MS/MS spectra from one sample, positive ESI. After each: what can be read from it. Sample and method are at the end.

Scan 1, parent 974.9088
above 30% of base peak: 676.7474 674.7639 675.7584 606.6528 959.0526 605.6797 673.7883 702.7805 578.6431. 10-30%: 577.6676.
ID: Best ion formula, uncertain: C62H120NO6+. Likely class: Glycerolipids. RT = 4390 s

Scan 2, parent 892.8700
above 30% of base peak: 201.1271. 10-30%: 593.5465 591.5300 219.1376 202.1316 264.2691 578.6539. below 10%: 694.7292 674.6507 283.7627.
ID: Best ion formula, uncertain: C57H114NO5+. RT = 4398 s

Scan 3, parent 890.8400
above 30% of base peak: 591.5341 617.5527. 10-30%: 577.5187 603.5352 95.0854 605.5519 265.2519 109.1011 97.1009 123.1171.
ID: Fragments with one fitting formula: 123.1171 C9H15+, 109.1011 C8H13+, 97.1009 C7H13+, 95.0854 C7H11+. No confident formula. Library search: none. RT = 4352 s

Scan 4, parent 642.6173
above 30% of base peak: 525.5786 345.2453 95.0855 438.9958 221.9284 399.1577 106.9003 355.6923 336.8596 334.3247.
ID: Best ion formula, uncertain: C43H80NO2+. RT = 4379 s

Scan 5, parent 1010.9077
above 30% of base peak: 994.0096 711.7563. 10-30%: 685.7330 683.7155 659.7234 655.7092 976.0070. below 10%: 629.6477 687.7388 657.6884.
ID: Best ion formula, uncertain: C65H120NO6+. Some main peaks are unassigned, so the spectrum may be mixed. RT = 4351 s

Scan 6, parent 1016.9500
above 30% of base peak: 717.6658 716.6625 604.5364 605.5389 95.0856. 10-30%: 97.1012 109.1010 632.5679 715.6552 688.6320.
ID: Fragments with one fitting formula: 109.1010 C8H13+, 97.1012 C7H13+, 95.0856 C7H11+. No confident formula. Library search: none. RT = 4402 s

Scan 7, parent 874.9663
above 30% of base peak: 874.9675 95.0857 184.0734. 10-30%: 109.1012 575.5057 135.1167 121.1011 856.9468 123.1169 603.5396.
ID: Fragments with one fitting formula: 135.1167 C10H15+, 123.1169 C9H15+, 121.1011 C9H13+, 109.1012 C8H13+, 95.0857 C7H11+. No confident formula. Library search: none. RT = 4435 s

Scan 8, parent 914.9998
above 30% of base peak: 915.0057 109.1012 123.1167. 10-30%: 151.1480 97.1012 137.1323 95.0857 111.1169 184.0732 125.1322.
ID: Fragments with one fitting formula: 151.1480 C11H19+, 137.1323 C10H17+, 125.1322 C9H17+, 123.1167 C9H15+, 111.1169 C8H15+, 109.1012 C8H13+, 97.1012 C7H13+, 95.0857 C7H11+. No confident formula. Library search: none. RT = 4453 s

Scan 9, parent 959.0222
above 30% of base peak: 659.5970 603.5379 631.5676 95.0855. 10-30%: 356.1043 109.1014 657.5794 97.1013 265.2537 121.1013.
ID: Fragments with one fitting formula: 121.1013 C9H13+, 109.1014 C8H13+, 97.1013 C7H13+, 95.0855 C7H11+. No confident formula. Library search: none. RT = 4445 s

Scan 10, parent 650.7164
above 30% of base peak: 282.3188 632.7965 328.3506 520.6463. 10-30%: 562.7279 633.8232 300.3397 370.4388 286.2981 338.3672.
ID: Ion formula C44H92NO+; adduct and structure open. This scan alone may not settle the call. RT = 4438 s

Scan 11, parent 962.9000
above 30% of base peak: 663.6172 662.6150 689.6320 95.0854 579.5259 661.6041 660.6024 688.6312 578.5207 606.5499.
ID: Fragments with one fitting formula: 95.0854 C7H11+. No confident formula. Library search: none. RT = 4375 s

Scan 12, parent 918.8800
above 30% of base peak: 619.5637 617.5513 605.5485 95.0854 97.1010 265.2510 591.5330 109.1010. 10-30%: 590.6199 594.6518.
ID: Best ion formula, uncertain: C59H116NO5+. This scan alone may not settle the call. RT = 4393 s

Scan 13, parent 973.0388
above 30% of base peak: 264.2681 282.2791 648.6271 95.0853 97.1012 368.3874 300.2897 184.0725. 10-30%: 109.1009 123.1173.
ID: Fragments with one fitting formula: 123.1173 C9H15+, 109.1009 C8H13+, 97.1012 C7H13+, 95.0853 C7H11+. No confident formula. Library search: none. RT = 4440 s

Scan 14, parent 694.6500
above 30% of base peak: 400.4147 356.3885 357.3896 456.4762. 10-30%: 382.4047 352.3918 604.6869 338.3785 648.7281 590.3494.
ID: Best ion formula, uncertain: C47H84NO2+. This scan alone may not settle the call. RT = 4409 s

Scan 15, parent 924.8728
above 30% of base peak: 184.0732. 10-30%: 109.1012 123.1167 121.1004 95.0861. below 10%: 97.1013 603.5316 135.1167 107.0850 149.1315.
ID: Fragments with one fitting formula: 135.1167 C10H15+, 123.1167 C9H15+, 121.1004 C9H13+, 109.1012 C8H13+, 107.0850 C8H11+, 97.1013 C7H13+, 95.0861 C7H11+. No confident formula. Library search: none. RT = 4449 s

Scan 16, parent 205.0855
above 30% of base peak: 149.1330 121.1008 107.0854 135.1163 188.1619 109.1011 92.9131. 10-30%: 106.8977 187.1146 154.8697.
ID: Best ion formula, uncertain: C12H13O3+. This scan alone may not settle the call. RT = 4356 s

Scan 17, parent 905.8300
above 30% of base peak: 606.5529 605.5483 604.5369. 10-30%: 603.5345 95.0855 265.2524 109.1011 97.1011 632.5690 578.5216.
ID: Best ion formula, uncertain: C57H110NO6+. What was isolated is the M+1 isotope of that ion. RT = 4358 s

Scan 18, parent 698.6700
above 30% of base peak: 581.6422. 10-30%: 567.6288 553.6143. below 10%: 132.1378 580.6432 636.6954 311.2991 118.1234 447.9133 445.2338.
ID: Likely inorganic or metal-containing ion. RT = 4418 s

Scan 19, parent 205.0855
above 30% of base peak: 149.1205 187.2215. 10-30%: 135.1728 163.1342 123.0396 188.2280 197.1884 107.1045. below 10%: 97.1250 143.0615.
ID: Ion formula C12H13O3+; adduct and structure open. This scan alone may not settle the call. Some main peaks are unassigned, so the spectrum may be mixed. RT = 4419 s

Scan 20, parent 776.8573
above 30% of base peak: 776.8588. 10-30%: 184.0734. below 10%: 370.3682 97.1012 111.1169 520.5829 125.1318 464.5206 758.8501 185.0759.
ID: Precursor loses H2O to 758.8501. Fragments with one fitting formula: 125.1318 C9H17+, 111.1169 C8H15+, 97.1012 C7H13+. No confident formula. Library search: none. RT = 4351 s

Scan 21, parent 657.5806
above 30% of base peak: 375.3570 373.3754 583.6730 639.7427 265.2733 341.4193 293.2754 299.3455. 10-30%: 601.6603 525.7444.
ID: Ion formula C43H77O4+; adduct and structure open. This scan alone may not settle the call. RT = 4364 s

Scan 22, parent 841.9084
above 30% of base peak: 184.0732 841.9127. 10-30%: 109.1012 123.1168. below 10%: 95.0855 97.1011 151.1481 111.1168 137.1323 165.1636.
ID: Fragments with one fitting formula: 151.1481 C11H19+, 123.1168 C9H15+, 111.1168 C8H15+, 109.1012 C8H13+, 97.1011 C7H13+, 95.0855 C7H11+. No confident formula. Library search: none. RT = 4441 s

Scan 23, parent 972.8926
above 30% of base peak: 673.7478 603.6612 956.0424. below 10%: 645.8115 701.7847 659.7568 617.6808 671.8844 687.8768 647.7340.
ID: Best ion formula, uncertain: C62H118NO6+. Likely class: Glycerolipids. RT = 4366 s

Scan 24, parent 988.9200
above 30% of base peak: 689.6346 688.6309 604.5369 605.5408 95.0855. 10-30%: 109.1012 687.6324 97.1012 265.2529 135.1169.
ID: Best ion formula, uncertain: C63H120NO6+. What was isolated is the M+2 isotope of that ion. RT = 4373 s

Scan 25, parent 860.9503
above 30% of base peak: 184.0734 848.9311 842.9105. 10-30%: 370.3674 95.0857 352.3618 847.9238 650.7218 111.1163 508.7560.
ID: Fragments with one fitting formula: 111.1163 C8H15+, 95.0857 C7H11+. No confident formula. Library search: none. RT = 4419 s

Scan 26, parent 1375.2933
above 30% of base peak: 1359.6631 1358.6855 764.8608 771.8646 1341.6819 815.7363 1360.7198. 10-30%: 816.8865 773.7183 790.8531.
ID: Best ion formula, uncertain: C94H168NO4+. Another ion of the same compound would help confirm this. Some main peaks are unassigned, so the spectrum may be mixed. RT = 4418 s

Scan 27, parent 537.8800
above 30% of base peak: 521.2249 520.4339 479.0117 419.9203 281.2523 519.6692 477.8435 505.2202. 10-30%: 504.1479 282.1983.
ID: Likely inorganic or metal-containing ion. This scan alone may not settle the call. RT = 4435 s

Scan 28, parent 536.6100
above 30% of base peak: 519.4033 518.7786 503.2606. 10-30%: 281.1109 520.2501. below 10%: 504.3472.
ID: Best ion formula, uncertain: C37H78N+. This scan alone may not settle the call. RT = 4363 s

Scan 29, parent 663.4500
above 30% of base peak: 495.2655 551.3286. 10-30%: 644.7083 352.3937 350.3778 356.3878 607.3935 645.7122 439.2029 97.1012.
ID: Tentatively Tris(2,4-di-tert-butylphenyl)phosphate, CC(C)(C)c1ccc(OP(=O)(Oc2ccc(C(C)(C)C)cc2C(C)(C)C)Oc2ccc(C(C)(C)C)cc2C(C)(C)C)c(C(C)(C)C)c1 (C42H63O4P, [M+H]+). RT = 4455 s.
Structure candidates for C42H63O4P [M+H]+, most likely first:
  Tris(2,4-di-tert-butylphenyl)phosphate, CC(C)(C)c1ccc(OP(=O)(Oc2ccc(C(C)(C)C)cc2C(C)(C)C)Oc2ccc(C(C)(C)C)cc2C(C)(C)C)c(C(C)(C)C)c1, p=0.62
  not listed, p=0.38

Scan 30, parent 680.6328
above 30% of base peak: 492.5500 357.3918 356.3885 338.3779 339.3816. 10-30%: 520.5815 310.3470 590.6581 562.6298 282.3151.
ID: Best ion formula, uncertain: C46H82NO2+. This scan alone may not settle the call. RT = 4360 s

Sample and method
Species: Homo sapiens
Mass spectrometer: LTQ Orbitrap Velos
This injection: method: lipidomics, positive mode, LC-MS/MS, LTQ Orbitrap Velos; time: 12 h; extract: MPLEx chloroform/methanol, lipid phase; treatment: icMERS-CoV infection; material: primary human airway epithelial cells
Title: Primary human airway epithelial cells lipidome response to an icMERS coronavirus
